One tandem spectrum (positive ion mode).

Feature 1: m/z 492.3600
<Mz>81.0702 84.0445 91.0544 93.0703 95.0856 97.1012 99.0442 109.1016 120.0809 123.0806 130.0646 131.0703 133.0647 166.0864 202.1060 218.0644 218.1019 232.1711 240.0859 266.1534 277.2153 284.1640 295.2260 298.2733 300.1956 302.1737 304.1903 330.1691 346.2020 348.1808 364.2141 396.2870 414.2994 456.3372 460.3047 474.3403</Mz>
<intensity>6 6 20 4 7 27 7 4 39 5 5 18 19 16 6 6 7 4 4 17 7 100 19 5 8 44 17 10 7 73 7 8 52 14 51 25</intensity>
Small ions: 131.0703 C6H11O3+, 123.0806 C8H11O+, 120.0809 C8H10N+, 99.0442 C5H7O2+, 97.1012 C7H13+, 95.0856 C7H11+, 91.0544 C7H7+, 84.0445 C4H6NO+, 81.0702 C6H9+. Commonly read as 120.0809 (phenylalanine immonium), 91.0544 (benzyl or tropylium), though other structures fit. Eluted at 4.6 min.

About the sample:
Organism or sample type: Zea mays, Bacillus subtilis
MS platform: Q-Exactive
Preparation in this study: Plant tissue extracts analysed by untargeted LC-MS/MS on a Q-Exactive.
Material: seed
Time: time point T4
Dataset: Corn Time Laps II
Keywords: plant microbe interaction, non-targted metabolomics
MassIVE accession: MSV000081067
